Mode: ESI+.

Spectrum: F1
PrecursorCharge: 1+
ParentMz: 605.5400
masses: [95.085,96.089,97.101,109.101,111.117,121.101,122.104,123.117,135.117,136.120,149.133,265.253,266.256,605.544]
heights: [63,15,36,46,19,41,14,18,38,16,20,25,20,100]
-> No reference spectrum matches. No formula scored well. Fragments with one fitting formula: 149.133 C11H17+, 135.117 C10H15+, 123.117 C9H15+, 121.101 C9H13+, 111.117 C8H15+, 109.101 C8H13+, 97.101 C7H13+, 95.085 C7H11+. Observed at 28.3 min.

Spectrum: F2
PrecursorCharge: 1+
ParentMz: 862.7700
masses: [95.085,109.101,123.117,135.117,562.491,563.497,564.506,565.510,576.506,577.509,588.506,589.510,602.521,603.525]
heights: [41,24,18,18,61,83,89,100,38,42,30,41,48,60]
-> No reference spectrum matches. No formula scored well. Fragments with one fitting formula: 135.117 C10H15+, 123.117 C9H15+, 109.101 C8H13+, 95.085 C7H11+. Observed at 27.5 min.

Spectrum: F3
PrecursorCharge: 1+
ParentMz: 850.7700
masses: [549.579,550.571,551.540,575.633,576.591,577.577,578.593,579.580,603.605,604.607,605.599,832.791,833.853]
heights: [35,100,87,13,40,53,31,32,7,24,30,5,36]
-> Tentative composition C53H102NO6+. What was isolated is the M+2 isotope of that ion. Observed at 27.7 min.

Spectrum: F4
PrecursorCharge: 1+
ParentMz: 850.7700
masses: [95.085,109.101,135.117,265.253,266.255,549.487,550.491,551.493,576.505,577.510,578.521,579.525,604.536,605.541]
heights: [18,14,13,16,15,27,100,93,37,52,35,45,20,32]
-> Tentative composition C53H102NO6+. What was isolated is the M+2 isotope of that ion. Observed at 27.7 min.

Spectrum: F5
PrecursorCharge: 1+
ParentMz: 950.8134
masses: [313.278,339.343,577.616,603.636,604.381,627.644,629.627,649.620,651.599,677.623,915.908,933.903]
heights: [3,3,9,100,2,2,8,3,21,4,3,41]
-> Tentative composition C61H108NO6+. Observed at 27.8 min.

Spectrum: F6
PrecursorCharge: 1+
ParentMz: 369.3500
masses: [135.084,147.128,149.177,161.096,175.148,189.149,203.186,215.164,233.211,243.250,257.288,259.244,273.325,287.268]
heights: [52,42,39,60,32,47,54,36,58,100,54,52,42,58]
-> The ion is C27H45+. A better scan would help confirm this. Some main peaks are unassigned, so the spectrum may be mixed. Observed at 28.1 min.

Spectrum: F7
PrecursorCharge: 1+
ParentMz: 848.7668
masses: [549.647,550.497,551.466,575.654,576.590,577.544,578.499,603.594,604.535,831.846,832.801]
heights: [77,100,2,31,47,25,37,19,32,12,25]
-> Tentative composition C53H102NO6+. Observed at 27.7 min.

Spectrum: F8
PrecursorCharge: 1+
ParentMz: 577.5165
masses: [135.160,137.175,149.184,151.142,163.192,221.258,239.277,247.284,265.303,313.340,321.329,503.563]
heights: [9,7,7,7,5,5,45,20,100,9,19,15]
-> The ion is C37H69O4+. A better scan would help confirm this. Observed at 27.6 min.

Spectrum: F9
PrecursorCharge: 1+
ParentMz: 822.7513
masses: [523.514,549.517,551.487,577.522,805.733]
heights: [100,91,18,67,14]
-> Tentative composition C51H100NO6+. A better scan would help confirm this. Observed at 27.7 min.

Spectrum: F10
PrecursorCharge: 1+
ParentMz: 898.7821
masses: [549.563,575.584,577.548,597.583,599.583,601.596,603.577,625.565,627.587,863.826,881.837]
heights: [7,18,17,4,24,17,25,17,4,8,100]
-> Tentative composition C57H104NO6+. A better scan would help confirm this. Observed at 27.5 min.

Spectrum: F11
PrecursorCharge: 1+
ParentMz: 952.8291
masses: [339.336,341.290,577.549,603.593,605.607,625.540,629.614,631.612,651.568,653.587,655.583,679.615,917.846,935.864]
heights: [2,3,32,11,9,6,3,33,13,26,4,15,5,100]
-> Tentative composition C61H110NO6+. Observed at 28.1 min.

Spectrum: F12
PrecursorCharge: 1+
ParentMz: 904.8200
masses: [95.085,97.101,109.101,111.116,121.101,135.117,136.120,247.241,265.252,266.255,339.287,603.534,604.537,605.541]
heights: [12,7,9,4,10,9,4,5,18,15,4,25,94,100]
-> The ion is C57H108NO6+. What was isolated is the M+2 isotope of that ion. Observed at 28.2 min.

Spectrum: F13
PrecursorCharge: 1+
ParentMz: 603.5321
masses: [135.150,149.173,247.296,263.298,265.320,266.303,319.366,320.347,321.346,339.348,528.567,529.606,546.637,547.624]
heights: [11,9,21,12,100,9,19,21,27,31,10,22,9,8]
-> The ion is C39H71O4+. A better scan would help confirm this. Observed at 27.7 min.

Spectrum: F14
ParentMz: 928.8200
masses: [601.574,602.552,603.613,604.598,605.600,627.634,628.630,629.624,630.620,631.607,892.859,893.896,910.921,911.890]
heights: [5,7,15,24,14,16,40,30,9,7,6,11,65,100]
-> The ion is C59H108NO6+. What was isolated is the M+2 isotope of that ion. Observed at 27.9 min.

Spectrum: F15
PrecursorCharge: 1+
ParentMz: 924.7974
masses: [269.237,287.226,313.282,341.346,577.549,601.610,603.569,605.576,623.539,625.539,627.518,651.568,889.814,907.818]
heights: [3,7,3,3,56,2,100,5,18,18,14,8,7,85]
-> Tentative composition C59H106NO6+. Observed at 27.7 min.

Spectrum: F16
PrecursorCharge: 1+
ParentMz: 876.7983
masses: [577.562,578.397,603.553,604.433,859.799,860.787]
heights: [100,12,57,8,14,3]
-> The ion is C55H106NO6+. A better scan would help confirm this. Observed at 28.1 min.

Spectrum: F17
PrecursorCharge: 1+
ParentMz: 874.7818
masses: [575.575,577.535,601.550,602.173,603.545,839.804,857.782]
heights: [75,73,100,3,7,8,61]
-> Tentative composition C55H104NO6+. Observed at 27.8 min.

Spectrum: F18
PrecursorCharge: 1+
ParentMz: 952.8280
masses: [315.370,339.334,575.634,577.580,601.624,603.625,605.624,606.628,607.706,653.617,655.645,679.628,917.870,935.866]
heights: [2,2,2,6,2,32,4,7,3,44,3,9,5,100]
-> The ion is C61H110NO6+. A better scan would help confirm this. Some main peaks are unassigned, so the spectrum may be mixed. Observed at 28.0 min.

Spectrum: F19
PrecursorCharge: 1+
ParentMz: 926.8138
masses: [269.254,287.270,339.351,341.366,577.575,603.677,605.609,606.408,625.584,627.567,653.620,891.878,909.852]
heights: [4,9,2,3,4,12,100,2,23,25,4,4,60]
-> Tentative composition C59H108NO6+. (p = 0.82). Observed at 28.1 min.
Peak assignments: 603.677: C43H87+

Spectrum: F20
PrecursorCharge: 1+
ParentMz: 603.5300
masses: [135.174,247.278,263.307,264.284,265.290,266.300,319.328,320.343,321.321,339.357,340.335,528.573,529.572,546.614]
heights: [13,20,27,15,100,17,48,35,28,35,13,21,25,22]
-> Tentative composition C39H71O4+. A better scan would help confirm this. Observed at 27.9 min.

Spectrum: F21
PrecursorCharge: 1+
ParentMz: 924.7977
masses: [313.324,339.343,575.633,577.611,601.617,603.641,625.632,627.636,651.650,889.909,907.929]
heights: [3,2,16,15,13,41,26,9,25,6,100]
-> Tentative composition C59H106NO6+. Observed at 27.6 min.

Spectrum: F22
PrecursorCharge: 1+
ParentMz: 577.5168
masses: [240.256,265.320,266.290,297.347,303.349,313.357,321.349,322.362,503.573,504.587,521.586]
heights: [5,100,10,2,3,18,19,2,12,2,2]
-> The ion is C37H69O4+. A better scan would help confirm this. Observed at 28.2 min.

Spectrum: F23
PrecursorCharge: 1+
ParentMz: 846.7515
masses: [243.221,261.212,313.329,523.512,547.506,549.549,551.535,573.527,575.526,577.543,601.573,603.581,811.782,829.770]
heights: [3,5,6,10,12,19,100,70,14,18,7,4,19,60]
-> The ion is C53H100NO6+. A better scan would help confirm this. Observed at 27.5 min.

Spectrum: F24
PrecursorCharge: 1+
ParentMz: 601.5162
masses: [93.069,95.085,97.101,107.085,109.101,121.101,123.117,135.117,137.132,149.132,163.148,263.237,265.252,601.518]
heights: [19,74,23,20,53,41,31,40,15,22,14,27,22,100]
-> Ion C39H69O4+, likely [M+H-H2O]+ of C39H70O5; structure open. (p = 0.85). Observed at 27.7 min.
Peak assignments: 93.069: C7H9+; 95.085: C7H11+; 97.101: C7H13+; 107.085: C8H11+; 109.101: C8H13+; 121.101: C9H13+; 123.117: C9H15+; 135.117: C10H15+; 137.132: C10H17+; 149.132: C11H17+; 163.148: C12H19+; 263.237: C18H31O+; 265.252: C18H33O+; 601.518: C39H69O4+ precursor

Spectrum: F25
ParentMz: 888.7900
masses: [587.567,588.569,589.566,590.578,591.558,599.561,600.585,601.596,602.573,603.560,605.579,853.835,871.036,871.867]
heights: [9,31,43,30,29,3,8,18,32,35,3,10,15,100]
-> The ion is C56H104NO6+. What was isolated is the M+2 isotope of that ion. Observed at 27.6 min.

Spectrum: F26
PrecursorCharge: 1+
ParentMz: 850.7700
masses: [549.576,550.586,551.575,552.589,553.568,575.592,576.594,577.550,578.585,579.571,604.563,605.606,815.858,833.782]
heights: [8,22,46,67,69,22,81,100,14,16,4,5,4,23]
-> Tentative composition C53H102NO6+. What was isolated is the M+2 isotope of that ion. Observed at 27.8 min.

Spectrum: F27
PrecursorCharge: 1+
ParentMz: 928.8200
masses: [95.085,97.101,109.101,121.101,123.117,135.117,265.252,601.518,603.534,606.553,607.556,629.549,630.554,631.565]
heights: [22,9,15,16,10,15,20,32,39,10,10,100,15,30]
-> Tentative composition C59H108NO6+. Observed at 28.2 min.

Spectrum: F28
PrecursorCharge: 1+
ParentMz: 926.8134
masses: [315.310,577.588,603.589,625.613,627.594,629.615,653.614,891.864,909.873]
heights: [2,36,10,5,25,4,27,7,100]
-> The ion is C59H108NO6+. A better scan would help confirm this. Some main peaks are unassigned, so the spectrum may be mixed. Observed at 28.0 min.

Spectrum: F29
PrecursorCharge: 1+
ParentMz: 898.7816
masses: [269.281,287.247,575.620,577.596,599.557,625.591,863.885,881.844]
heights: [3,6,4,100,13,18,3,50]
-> Tentative composition C57H104NO6+. Observed at 27.7 min.

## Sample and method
Species: Homo sapiens
MS platform: LTQ Velos ETD
Study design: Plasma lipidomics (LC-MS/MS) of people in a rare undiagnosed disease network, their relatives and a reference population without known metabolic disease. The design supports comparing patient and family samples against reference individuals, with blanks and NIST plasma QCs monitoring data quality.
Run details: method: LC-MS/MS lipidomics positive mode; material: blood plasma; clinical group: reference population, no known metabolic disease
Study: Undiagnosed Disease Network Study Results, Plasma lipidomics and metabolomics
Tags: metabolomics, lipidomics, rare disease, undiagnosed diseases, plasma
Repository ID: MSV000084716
